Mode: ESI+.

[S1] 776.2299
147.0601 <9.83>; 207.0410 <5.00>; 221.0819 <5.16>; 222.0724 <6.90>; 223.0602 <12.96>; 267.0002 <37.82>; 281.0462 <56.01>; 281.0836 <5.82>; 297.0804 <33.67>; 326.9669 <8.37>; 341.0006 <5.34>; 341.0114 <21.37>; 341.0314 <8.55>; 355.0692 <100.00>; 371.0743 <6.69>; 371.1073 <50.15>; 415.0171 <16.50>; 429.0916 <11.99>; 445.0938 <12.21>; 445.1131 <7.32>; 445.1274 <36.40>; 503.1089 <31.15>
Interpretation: Likely siloxane background ion. RT = 38.7 min

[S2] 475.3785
71.0946 <19.63>; 80.9512 <6.99>; 121.0291 <14.23> (C7H5O2+); 149.0245 <100.00> (C8H5O3+)
Interpretation: Best ion formula, uncertain: C30H51O4+. RT = 38.5 min.
Structure candidates for C30H50O4 [M+H]+, most likely first: Diundecyl phthalate, CCCCCCCCCCCOC(=O)c1ccccc1C(=O)OCCCCCCCCCCC, p=0.30; not listed, p=0.70

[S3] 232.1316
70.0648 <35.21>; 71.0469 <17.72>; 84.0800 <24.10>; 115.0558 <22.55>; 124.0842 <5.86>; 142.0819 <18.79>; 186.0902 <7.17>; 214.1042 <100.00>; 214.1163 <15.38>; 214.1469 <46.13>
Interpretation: Fragments with one fitting formula: 84.0800 C5H10N+, 70.0648 C4H8N+. Often a marker: 84.0800 (lysine or pipecolate immonium), 70.0648 (proline immonium); isomers are possible. No confident formula. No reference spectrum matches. RT = 38.4 min

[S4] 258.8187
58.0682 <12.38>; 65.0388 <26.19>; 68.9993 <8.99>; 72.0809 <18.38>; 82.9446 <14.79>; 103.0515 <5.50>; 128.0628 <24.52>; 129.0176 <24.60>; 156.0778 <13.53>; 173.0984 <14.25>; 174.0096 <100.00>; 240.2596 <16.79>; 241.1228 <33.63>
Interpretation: Best ion formula, uncertain: C4HCl6+. RT = 38.1 min

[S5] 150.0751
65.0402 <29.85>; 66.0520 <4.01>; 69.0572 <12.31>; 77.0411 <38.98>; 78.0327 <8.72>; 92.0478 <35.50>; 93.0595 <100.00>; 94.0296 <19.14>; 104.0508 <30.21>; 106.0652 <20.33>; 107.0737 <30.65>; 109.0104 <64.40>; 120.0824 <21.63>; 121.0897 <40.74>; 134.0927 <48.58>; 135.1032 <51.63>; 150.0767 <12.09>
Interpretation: No confident formula. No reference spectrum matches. RT = 38.7 min

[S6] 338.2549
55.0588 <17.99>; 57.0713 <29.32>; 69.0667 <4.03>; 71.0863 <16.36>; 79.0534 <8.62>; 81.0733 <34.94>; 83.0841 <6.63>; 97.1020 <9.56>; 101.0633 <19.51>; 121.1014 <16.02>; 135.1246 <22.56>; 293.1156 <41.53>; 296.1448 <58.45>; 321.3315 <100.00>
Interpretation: Fragments with one fitting formula: 121.1014 C9H13+, 97.1020 C7H13+, 71.0863 C5H11+. No confident formula. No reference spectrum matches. RT = 38.5 min

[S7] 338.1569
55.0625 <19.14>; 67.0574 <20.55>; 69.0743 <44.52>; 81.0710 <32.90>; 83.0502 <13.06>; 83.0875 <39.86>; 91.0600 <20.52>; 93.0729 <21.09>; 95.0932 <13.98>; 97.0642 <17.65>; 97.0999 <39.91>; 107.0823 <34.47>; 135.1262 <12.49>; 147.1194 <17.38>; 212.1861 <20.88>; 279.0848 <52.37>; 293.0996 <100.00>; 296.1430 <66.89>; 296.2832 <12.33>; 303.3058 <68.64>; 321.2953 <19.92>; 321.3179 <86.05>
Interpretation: Best ion formula, uncertain: C17H24NO6+. The call may need more than this one scan. Much of the strong signal is not assigned to this ion. RT = 38.5 min

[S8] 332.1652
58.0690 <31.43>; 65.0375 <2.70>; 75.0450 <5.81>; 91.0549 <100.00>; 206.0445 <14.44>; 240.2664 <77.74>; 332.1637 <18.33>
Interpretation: Fragments with one fitting formula: 91.0549 C7H7+, 75.0450 C3H7O2+. Often a marker: 91.0549 (benzyl or tropylium); isomers are possible. No confident formula. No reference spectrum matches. RT = 38.1 min

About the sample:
Source given for the study: vinegar
Mass spectrometer: Agilent 5977B,  TripleTOF5600
Material: commercial vinegar
Title: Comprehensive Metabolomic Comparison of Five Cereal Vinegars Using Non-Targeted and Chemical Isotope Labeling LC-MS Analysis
